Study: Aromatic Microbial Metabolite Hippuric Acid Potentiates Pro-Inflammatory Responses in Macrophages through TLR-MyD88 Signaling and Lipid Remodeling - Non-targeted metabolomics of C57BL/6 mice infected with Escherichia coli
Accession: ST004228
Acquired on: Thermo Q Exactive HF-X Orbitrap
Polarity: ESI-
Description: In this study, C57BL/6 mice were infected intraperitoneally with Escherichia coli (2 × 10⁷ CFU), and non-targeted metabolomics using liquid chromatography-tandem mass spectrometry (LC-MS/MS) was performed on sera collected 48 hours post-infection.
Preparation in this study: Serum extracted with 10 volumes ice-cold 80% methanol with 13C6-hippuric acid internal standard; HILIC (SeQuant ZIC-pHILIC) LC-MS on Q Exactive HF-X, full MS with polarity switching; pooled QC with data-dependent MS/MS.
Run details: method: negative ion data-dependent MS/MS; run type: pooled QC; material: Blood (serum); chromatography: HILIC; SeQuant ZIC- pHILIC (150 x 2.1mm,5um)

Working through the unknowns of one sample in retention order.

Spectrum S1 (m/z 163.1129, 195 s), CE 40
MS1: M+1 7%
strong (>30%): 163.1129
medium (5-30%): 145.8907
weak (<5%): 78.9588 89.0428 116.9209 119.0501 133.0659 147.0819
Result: Fragments: 147.0819 C10H11O-, 133.0659 C9H9O-, 119.0501 C8H7O-. Ion C11H15O-, likely [M-H]- of C11H16O; structure open.

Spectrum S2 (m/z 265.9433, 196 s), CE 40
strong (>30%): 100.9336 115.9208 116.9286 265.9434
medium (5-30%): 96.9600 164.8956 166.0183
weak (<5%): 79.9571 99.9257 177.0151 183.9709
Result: Reads as inorganic or metal-containing ion. Confidence 0.80.

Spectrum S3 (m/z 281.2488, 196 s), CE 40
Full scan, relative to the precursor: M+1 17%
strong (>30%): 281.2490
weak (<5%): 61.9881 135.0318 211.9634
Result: Tentative composition C18H33O2-.

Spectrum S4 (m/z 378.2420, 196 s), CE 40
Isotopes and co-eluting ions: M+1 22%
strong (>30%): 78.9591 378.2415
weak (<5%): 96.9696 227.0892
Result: Likely the lipid SPBP 18:1;O2 (C18H38NO5P, [M-H]-). Confidence 0.81.

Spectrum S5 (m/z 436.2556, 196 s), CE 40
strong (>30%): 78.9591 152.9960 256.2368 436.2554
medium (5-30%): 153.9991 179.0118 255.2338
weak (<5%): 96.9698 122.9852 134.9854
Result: Ion formula C21H40O7P-; adduct and structure open. Likely class: Glycerophospholipids. What was isolated is the M+1 isotope of that ion. Confidence 0.98.

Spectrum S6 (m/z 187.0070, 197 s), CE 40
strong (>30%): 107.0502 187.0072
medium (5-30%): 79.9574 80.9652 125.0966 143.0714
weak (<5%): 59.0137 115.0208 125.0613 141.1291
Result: Assigned ions: 107.0502 C7H7O-, 80.9652 HO3S-. Likely p-Cresol sulfate, Cc1ccc(OS(=O)(=O)O)cc1 (C7H8O4S, [M-H]-). Confidence 0.72.
Structure candidates for C7H8O4S [M-H]-, most likely first: 0.72 p-Cresol sulfate, Cc1ccc(OS(=O)(=O)O)cc1; 0.05 o-cresol sulfate, Cc1ccccc1OS(=O)(=O)O; 0.23 something else

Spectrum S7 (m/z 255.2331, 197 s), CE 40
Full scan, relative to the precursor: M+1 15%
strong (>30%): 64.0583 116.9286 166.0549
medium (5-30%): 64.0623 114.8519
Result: Tentative composition C16H31O2-. Some main peaks are unassigned, so the spectrum may be mixed.

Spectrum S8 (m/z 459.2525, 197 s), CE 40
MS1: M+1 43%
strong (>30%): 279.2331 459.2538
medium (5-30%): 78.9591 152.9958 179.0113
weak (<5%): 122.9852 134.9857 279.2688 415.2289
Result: Tentative composition C23H40O7P-. Confidence 0.50.

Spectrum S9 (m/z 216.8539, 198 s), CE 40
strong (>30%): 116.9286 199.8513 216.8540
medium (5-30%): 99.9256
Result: Reads as inorganic or metal-containing ion. Confidence 0.80.

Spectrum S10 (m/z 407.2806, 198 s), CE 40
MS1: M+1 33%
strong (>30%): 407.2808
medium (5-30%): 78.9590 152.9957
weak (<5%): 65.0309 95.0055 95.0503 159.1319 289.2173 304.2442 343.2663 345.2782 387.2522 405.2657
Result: Tentative composition C24H39O5-.

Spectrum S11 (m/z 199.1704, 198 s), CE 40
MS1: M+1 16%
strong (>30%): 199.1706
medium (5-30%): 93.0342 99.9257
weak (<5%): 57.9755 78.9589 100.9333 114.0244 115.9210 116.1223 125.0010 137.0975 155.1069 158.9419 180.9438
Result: Tentative composition C12H23O2-.

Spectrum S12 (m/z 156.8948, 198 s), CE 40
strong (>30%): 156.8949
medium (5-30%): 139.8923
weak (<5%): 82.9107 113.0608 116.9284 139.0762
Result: Reads as inorganic or metal-containing ion. Confidence 0.65. The spectrum may be mixed.

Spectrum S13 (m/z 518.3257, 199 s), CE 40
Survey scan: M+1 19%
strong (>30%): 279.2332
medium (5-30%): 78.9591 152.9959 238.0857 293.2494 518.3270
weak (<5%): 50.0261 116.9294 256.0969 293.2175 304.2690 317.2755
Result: Tentatively the lipid LPC 18:2 (C26H50NO7P, [M-H]-). Confidence 0.65.

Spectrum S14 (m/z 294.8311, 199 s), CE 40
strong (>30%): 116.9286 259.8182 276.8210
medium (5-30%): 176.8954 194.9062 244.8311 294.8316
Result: Reads as inorganic or metal-containing ion. Confidence 0.80.

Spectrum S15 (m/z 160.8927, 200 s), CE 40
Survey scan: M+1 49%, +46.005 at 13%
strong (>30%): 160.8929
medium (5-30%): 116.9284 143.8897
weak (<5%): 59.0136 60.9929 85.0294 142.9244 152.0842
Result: No confident match or formula.

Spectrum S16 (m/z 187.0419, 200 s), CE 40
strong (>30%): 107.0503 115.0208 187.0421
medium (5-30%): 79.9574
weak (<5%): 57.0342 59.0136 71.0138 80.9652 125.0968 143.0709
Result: No annotation.

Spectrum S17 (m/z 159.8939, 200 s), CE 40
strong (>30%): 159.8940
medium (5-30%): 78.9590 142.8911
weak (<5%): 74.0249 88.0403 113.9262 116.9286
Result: Reads as inorganic or metal-containing ion. Confidence 0.80.

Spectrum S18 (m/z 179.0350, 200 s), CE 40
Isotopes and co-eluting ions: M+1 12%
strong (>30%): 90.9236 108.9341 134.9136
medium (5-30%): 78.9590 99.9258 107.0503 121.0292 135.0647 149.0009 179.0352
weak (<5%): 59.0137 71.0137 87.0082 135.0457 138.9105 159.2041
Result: Main product ions: 121.0292 C7H5O2-, 107.0503 C7H7O-, 71.0137 C3H3O2-. Ion C9H7O4-, likely [M-H]- of C9H8O4; structure open. Some main peaks are unassigned, so the spectrum may be mixed.

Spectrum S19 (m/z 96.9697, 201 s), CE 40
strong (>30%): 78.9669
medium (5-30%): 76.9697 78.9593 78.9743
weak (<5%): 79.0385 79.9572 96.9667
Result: Reads as inorganic or metal-containing ion. Confidence 0.80.

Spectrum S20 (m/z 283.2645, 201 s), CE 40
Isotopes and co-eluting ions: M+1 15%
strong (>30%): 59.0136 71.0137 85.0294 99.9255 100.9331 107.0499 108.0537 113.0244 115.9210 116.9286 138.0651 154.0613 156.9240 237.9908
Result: Tentative composition C18H35O2-. This scan alone may not settle the call. Some main peaks are unassigned, so the spectrum may be mixed.

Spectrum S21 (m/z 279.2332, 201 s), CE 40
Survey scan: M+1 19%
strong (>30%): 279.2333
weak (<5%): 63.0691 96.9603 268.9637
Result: Tentative composition C18H31O2-.

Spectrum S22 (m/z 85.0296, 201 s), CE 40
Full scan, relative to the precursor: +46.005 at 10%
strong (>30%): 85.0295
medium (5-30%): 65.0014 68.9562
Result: Tentative composition C4H5O2-.
